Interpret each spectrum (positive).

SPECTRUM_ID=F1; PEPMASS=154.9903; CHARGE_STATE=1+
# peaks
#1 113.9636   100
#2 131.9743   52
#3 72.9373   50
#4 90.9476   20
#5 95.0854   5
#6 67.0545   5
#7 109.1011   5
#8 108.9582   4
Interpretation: Likely inorganic or metal-containing ion. Confidence 0.80. RT = 3.1 min

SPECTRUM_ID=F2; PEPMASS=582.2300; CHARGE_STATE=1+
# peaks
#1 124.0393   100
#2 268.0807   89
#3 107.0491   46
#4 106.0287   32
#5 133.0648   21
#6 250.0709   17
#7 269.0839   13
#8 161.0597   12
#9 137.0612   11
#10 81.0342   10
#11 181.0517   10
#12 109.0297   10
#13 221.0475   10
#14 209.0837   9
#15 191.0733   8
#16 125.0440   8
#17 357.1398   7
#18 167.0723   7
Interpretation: Tentative formulas, best first: C24H41NO13P+ (score 0.09, explains 100%). RT = 3.1 min

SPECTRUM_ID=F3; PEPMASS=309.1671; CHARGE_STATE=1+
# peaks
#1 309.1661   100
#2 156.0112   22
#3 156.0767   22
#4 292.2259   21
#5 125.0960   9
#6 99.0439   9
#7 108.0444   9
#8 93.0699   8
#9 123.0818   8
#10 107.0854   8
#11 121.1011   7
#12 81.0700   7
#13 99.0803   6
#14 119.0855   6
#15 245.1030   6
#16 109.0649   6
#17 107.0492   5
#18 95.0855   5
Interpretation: By mass alone: 123.0818 C8H11O+, 121.1011 C9H13+, 119.0855 C9H11+, 107.0854 C8H11+, 95.0855 C7H11+, 93.0699 C7H9+, 81.0700 C6H9+. RT = 3.1 min

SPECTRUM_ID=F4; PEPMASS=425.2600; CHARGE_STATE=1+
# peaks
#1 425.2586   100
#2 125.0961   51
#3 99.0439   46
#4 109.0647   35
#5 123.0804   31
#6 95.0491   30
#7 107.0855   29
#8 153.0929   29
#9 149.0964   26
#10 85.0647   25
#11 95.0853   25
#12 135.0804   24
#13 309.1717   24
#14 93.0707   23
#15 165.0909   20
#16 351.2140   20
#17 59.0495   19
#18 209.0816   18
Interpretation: By mass alone: 107.0855 C8H11+, 95.0853 C7H11+, 93.0707 C7H9+, 59.0495 C3H7O+. RT = 3.1 min

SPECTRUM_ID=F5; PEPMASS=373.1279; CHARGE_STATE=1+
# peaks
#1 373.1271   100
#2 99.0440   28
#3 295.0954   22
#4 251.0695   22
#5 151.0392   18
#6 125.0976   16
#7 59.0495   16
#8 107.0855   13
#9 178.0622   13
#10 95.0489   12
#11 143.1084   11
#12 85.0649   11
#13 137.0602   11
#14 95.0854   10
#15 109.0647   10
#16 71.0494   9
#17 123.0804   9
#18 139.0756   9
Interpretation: Best ion formula, uncertain: C20H21O7+. This scan alone may not settle the call. Confidence 0.78. RT = 3.1 min.
Peaks: m/z 59.0495 C3H7O+; m/z 71.0494 C4H7O+; m/z 85.0649 C5H9O+; m/z 95.0489 C6H7O+; m/z 95.0854 C7H11+; m/z 99.0440 C5H7O2+; m/z 107.0855 C8H11+; m/z 109.0647 C7H9O+; m/z 123.0804 C8H11O+; m/z 137.0602 C8H9O2+; m/z 139.0756 C8H11O2+; m/z 151.0392 C8H7O3+; m/z 251.0695 C16H11O3+; m/z 295.0954 C18H15O4+; m/z 373.1271 C20H21O7+ precursor

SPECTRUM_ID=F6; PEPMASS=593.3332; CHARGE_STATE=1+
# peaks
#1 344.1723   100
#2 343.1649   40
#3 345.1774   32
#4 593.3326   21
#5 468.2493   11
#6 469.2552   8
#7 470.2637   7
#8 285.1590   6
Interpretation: Likely formula C33H44N4O6 ([M+H]+, ion C33H45N4O6+). Class: Tetrapyrroles and derivatives. Confidence 0.73. RT = 3.1 min.
Peaks: m/z 285.1590 C17H21N2O2+; m/z 343.1649 C19H23N2O4+; m/z 469.2552 C28H37O6+; m/z 470.2637 C26H36N3O5+; m/z 593.3326 C33H45N4O6+ precursor
Candidates for C33H44N4O6 [M+H]+, with the chance of each: CCC1=C(C)C(Cc2[nH]c(C=C3N=C(CC4NC(=O)C(C)C4CC)C(C)=C3CCC(=O)O)c(CCC(=O)O)c2C)NC1=O (in silico): 16%; something else: 84%

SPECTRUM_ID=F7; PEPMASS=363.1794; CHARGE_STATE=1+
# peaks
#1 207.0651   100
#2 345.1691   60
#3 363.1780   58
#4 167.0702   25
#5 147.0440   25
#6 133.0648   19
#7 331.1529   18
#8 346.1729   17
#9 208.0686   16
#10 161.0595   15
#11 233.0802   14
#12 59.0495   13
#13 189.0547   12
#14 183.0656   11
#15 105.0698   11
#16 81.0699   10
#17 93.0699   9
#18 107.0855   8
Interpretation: Likely formula C20H26O6 ([M+H]+, ion C20H27O6+). Confidence 0.84. RT = 3.1 min.
Peaks: m/z 59.0495 C3H7O+; m/z 81.0699 C6H9+; m/z 93.0699 C7H9+; m/z 105.0698 C8H9+; m/z 107.0855 C8H11+; m/z 133.0648 C9H9O+; m/z 147.0440 C9H7O2+; m/z 161.0595 C10H9O2+; m/z 167.0702 C9H11O3+; m/z 183.0656 C9H11O4+; m/z 189.0547 C11H9O3+; m/z 207.0651 C11H11O4+; m/z 233.0802 C13H13O4+; m/z 331.1529 C19H23O5+; m/z 345.1691 C20H25O5+; m/z 363.1780 C20H27O6+ precursor

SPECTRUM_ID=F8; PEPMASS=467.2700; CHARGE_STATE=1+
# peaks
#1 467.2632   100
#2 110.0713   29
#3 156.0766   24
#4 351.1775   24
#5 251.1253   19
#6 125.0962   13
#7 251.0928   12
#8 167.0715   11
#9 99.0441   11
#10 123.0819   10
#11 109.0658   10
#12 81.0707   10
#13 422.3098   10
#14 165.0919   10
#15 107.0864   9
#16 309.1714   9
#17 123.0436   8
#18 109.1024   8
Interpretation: By mass alone: 109.1024 C8H13+, 109.0658 C7H9O+, 107.0864 C8H11+, 81.0707 C6H9+. Tentative formulas, best first: C19H39N4O9+ (score 0.24, explains 91%). RT = 3.1 min

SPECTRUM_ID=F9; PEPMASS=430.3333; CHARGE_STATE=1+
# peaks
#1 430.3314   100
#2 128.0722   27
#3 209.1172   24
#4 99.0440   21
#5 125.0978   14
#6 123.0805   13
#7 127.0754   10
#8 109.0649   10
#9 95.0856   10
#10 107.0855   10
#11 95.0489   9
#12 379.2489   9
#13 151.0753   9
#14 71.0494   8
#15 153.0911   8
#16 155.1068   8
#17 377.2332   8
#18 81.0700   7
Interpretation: Ion formula C27H44NO3+; adduct and structure open. Confidence 0.94. RT = 3.2 min.
Peaks: m/z 71.0494 C4H7O+; m/z 81.0700 C6H9+; m/z 95.0489 C6H7O+; m/z 95.0856 C7H11+; m/z 99.0440 C5H7O2+; m/z 107.0855 C8H11+; m/z 109.0649 C7H9O+; m/z 123.0805 C8H11O+; m/z 127.0754 C7H11O2+; m/z 151.0753 C9H11O2+; m/z 153.0911 C9H13O2+; m/z 155.1068 C9H15O2+; m/z 209.1172 C12H17O3+; m/z 430.3314 C27H44NO3+ precursor

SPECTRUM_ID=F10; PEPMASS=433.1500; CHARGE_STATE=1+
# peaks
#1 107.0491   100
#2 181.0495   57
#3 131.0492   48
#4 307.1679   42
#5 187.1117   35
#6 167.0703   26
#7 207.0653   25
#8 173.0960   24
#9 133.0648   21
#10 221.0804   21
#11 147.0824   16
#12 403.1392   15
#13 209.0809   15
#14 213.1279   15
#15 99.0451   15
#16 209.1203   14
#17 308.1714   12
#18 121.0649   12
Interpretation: Best ion formula, uncertain: C22H25O9+. Confidence 0.63. RT = 3.2 min.
Peaks: m/z 99.0451 C5H7O2+; m/z 107.0491 C7H7O+; m/z 121.0649 C8H9O+; m/z 131.0492 C9H7O+; m/z 133.0648 C9H9O+; m/z 167.0703 C9H11O3+; m/z 173.0960 C12H13O+; m/z 181.0495 C9H9O4+; m/z 187.1117 C13H15O+; m/z 207.0653 C11H11O4+; m/z 209.0809 C11H13O4+; m/z 213.1279 C15H17O+; m/z 221.0804 C12H13O4+; m/z 403.1392 C21H23O8+

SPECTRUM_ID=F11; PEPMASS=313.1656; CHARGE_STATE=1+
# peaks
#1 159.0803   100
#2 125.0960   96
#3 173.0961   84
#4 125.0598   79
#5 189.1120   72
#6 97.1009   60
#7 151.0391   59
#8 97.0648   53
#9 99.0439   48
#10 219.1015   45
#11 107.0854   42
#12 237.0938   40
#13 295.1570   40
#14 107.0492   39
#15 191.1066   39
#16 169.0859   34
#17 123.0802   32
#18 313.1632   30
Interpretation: Best ion formula, uncertain: C16H25O6+. This spectrum alone may not be enough to confirm it. Confidence 0.56. RT = 3.2 min.
Peaks: m/z 97.0648 C6H9O+; m/z 97.1009 C7H13+; m/z 99.0439 C5H7O2+; m/z 107.0492 C7H7O+; m/z 107.0854 C8H11+; m/z 123.0802 C8H11O+; m/z 125.0598 C7H9O2+; m/z 151.0391 C8H7O3+; m/z 159.0803 C11H11O+; m/z 169.0859 C9H13O3+; m/z 189.1120 C9H17O4+; m/z 191.1066 C12H15O2+; m/z 219.1015 C13H15O3+; m/z 313.1632 C16H25O6+ precursor

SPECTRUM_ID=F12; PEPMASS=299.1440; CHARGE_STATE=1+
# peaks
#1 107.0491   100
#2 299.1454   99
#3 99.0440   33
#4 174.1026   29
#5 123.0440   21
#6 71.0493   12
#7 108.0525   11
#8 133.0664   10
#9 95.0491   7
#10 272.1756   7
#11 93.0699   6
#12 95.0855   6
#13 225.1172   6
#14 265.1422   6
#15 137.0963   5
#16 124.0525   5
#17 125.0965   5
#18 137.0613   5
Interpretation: Likely formula C13H24O6 ([M+Na]+, ion C13H24NaO6+). This ion alone may not settle the call. Confidence 0.76. RT = 3.2 min.
Peaks: m/z 71.0493 C4H7O+; m/z 93.0699 C7H9+; m/z 95.0491 C6H7O+; m/z 95.0855 C7H11+; m/z 99.0440 C5H7O2+; m/z 107.0491 C7H7O+; m/z 123.0440 C7H7O2+; m/z 137.0963 C9H13O+; m/z 299.1454 C13H24NaO6+ precursor

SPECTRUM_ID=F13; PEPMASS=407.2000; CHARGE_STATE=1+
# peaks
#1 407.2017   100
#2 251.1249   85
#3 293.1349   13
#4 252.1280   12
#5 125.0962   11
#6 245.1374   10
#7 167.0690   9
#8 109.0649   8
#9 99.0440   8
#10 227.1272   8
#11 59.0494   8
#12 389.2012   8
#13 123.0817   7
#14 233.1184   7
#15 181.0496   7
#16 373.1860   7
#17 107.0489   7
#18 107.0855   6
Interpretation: Likely formula C20H32O7 ([M+Na]+, ion C20H32NaO7+). Confidence 0.78. RT = 3.2 min.
Peaks: m/z 59.0494 C3H7O+; m/z 99.0440 C5H7O2+; m/z 107.0489 C7H7O+; m/z 107.0855 C8H11+; m/z 109.0649 C7H9O+; m/z 123.0817 C8H11O+; m/z 181.0496 C9H9O4+; m/z 233.1184 C14H17O3+; m/z 251.1249 C12H20NaO4+; m/z 293.1349 C14H22NaO5+; m/z 407.2017 C20H32NaO7+ precursor

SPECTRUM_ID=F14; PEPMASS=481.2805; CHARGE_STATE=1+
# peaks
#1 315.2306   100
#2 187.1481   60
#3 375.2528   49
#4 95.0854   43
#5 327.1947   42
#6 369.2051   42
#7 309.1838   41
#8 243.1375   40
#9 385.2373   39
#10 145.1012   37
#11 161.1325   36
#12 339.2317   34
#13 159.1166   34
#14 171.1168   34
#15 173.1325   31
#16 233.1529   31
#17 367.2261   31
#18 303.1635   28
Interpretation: Likely formula C26H40O8 ([M+H]+, ion C26H41O8+). Confidence 0.70. RT = 3.2 min.
Peaks: m/z 95.0854 C7H11+; m/z 145.1012 C11H13+; m/z 159.1166 C12H15+; m/z 161.1325 C12H17+; m/z 171.1168 C13H15+; m/z 173.1325 C13H17+; m/z 187.1481 C14H19+; m/z 233.1529 C15H21O2+; m/z 243.1375 C16H19O2+; m/z 315.2306 C21H31O2+; m/z 339.2317 C23H31O2+; m/z 367.2261 C24H31O3+; m/z 369.2051 C23H29O4+; m/z 375.2528 C23H35O4+; m/z 385.2373 C24H33O4+

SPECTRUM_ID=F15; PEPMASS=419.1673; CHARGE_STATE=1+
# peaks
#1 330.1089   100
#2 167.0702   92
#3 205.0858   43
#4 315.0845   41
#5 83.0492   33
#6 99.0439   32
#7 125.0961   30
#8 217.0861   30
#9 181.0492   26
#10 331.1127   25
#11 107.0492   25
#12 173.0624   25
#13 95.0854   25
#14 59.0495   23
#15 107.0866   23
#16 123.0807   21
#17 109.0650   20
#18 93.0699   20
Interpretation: Tentatively syringaresinol, COc1cc(C2OCC3C(c4cc(OC)c(O)c(OC)c4)OCC23)cc(OC)c1O (C22H26O8, [M+H]+). Confidence 0.58. RT = 3.2 min.
Peaks: m/z 59.0495 C3H7O+; m/z 83.0492 C5H7O+; m/z 93.0699 C7H9+; m/z 95.0854 C7H11+; m/z 99.0439 C5H7O2+; m/z 107.0492 C7H7O+; m/z 107.0866 C8H11+; m/z 109.0650 C7H9O+; m/z 123.0807 C8H11O+; m/z 167.0702 C9H11O3+; m/z 181.0492 C9H9O4+; m/z 205.0858 C12H13O3+; m/z 217.0861 C13H13O3+; m/z 315.0845 C17H15O6+
Candidates for C22H26O8 [M+H]+, with the chance of each: syringaresinol, COc1cc(C2OCC3C(c4cc(OC)c(O)c(OC)c4)OCC23)cc(OC)c1O: 58%; COc1cc(O)cc(OC)c1C1OCC2C(c3c(OC)cc(O)cc3OC)OCC12: 3%; something else: 39%

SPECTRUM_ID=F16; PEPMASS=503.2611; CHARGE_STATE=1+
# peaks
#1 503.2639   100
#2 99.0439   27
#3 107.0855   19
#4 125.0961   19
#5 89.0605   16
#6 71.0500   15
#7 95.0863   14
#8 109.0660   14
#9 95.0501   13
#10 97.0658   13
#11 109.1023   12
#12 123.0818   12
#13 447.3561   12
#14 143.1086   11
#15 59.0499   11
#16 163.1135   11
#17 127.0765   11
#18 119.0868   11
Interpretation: Best ion formula, uncertain: C26H40NaO8+. This ion alone may not settle the call. Confidence 0.53. RT = 3.2 min.
Peaks: m/z 59.0499 C3H7O+; m/z 71.0500 C4H7O+; m/z 89.0605 C4H9O2+; m/z 95.0501 C6H7O+; m/z 95.0863 C7H11+; m/z 97.0658 C6H9O+; m/z 99.0439 C5H7O2+; m/z 107.0855 C8H11+; m/z 109.0660 C7H9O+; m/z 109.1023 C8H13+; m/z 119.0868 C9H11+; m/z 123.0818 C8H11O+; m/z 127.0765 C7H11O2+; m/z 503.2639 C26H40NaO8+ precursor

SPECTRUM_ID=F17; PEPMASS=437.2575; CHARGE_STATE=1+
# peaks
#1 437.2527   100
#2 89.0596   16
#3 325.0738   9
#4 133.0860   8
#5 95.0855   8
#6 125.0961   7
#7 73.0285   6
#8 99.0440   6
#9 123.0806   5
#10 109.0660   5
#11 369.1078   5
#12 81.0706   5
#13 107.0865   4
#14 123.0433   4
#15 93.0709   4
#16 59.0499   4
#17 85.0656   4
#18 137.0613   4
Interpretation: By mass alone: 109.0660 C7H9O+, 107.0865 C8H11+, 95.0855 C7H11+, 93.0709 C7H9+, 89.0596 C4H9O2+, 85.0656 C5H9O+, 81.0706 C6H9+, 73.0285 C3H5O2+, 59.0499 C3H7O+. Commonly read as 89.0596 (polyethylene glycol unit), though other structures fit. RT = 3.2 min

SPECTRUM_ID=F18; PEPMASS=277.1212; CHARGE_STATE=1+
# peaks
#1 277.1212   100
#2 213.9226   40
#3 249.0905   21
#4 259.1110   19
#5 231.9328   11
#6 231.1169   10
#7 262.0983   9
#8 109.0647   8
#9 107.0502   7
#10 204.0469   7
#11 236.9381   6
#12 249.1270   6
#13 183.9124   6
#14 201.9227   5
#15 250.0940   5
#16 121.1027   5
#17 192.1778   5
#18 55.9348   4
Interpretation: Ion formula C19H17O2+; adduct and structure open. This scan alone may not settle the call. RT = 3.3 min

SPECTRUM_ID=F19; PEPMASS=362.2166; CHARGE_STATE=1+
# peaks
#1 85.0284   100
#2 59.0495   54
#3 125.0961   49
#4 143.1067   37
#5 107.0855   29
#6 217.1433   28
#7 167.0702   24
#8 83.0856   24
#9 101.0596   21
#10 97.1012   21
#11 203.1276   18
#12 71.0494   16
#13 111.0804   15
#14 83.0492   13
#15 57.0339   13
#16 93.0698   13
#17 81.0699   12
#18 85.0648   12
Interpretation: Tentative formulas, best first: C17H32NO7+ (score 0.60, explains 100%). Assuming C17H32NO7+: main product ions: 217.1433 C11H21O4+, 203.1276 C10H19O4+, 167.0702 C9H11O3+, 143.1067 C8H15O2+, 111.0804 C7H11O+, 107.0855 C8H11+, 101.0596 C5H9O2+, 97.1012 C7H13+, 93.0698 C7H9+, 85.0648 C5H9O+, 85.0284 C4H5O2+, 83.0856 C6H11+, 83.0492 C5H7O+, 81.0699 C6H9+, 71.0494 C4H7O+, 59.0495 C3H7O+, 57.0339 C3H5O+. RT = 3.3 min

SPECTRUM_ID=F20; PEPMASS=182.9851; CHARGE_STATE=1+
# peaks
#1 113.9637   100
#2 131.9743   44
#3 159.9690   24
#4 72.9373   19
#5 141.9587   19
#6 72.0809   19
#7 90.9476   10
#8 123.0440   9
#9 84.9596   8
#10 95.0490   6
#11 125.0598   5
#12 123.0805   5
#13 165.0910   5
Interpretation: Likely inorganic or metal-containing ion. Confidence 0.80. RT = 3.3 min

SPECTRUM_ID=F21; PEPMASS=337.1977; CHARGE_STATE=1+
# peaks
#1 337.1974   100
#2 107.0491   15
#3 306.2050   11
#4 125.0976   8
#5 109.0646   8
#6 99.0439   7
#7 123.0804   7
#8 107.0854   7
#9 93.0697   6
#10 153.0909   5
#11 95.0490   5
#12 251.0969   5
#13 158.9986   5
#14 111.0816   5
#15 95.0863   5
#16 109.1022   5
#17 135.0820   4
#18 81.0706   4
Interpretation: By mass alone: 111.0816 C7H11O+, 109.1022 C8H13+, 107.0854 C8H11+, 95.0863 C7H11+, 93.0697 C7H9+, 81.0706 C6H9+. RT = 3.3 min

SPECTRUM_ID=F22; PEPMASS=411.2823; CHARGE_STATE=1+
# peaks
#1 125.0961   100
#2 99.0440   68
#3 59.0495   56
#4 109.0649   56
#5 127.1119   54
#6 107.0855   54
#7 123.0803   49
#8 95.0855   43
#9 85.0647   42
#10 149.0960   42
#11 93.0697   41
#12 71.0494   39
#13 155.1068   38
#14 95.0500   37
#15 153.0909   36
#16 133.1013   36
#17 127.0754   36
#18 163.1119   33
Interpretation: By mass alone: 133.1013 C10H13+, 107.0855 C8H11+, 95.0855 C7H11+, 95.0500 C6H7O+, 93.0697 C7H9+, 59.0495 C3H7O+. RT = 3.3 min

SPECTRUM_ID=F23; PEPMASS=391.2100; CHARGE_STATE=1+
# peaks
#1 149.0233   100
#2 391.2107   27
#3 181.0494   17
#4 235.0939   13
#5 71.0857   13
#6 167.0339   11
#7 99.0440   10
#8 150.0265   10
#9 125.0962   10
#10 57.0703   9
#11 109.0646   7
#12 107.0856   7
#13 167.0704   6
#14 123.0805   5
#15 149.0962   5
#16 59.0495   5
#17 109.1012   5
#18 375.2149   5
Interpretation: Best ion formula, uncertain: C20H32NaO6+. This scan alone may not settle the call. Confidence 0.73. RT = 3.3 min.
Peaks: m/z 57.0703 C4H9+; m/z 59.0495 C3H7O+; m/z 71.0857 C5H11+; m/z 99.0440 C5H7O2+; m/z 107.0856 C8H11+; m/z 109.0646 C7H9O+; m/z 109.1012 C8H13+; m/z 123.0805 C8H11O+; m/z 149.0233 C8H5O3+; m/z 149.0962 C10H13O+; m/z 167.0339 C8H7O4+; m/z 167.0704 C9H11O3+; m/z 181.0494 C9H9O4+; m/z 235.0939 C11H16NaO4+; m/z 391.2107 C20H32NaO6+ precursor

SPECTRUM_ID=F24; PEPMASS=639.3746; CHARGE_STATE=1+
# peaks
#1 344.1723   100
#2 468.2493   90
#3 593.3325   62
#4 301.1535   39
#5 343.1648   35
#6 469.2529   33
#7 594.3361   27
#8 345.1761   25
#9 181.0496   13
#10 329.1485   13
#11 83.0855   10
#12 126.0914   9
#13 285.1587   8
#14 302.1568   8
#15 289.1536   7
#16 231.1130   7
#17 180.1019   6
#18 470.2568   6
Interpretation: Best ion formula, uncertain: C35H51N4O7+. Class: Tetrapyrroles and derivatives. Confidence 0.77. RT = 3.3 min.
Peaks: m/z 83.0855 C6H11+; m/z 126.0914 C7H12NO+; m/z 180.1019 C10H14NO2+; m/z 231.1130 C13H15N2O2+; m/z 285.1587 C17H21N2O2+; m/z 289.1536 C16H21N2O3+; m/z 301.1535 C17H21N2O3+; m/z 329.1485 C18H21N2O4+; m/z 343.1648 C19H23N2O4+; m/z 344.1723 C16H26NO7+; m/z 468.2493 C26H34N3O5+; m/z 593.3325 C33H45N4O6+

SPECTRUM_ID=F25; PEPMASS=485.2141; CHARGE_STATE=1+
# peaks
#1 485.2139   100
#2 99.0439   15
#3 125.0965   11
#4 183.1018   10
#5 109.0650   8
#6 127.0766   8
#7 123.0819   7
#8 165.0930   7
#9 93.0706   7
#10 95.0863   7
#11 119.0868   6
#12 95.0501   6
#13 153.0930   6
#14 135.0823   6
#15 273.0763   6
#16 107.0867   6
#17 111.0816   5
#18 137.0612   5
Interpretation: Likely formula C25H34O8 ([M+Na]+, ion C25H34NaO8+). This ion alone may not settle the call. Confidence 0.71. RT = 3.3 min.
Peaks: m/z 93.0706 C7H9+; m/z 95.0501 C6H7O+; m/z 95.0863 C7H11+; m/z 99.0439 C5H7O2+; m/z 107.0867 C8H11+; m/z 109.0650 C7H9O+; m/z 111.0816 C7H11O+; m/z 119.0868 C9H11+; m/z 127.0766 C7H11O2+; m/z 183.1018 C10H15O3+; m/z 273.0763 C15H13O5+; m/z 485.2139 C25H34NaO8+ precursor

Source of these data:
Species: Homo sapiens
Acquired on: Q Exactive
Preparation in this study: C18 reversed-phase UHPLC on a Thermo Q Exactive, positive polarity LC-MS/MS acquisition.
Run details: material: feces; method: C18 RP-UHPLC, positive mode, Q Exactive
Title: ONR HumanStudy
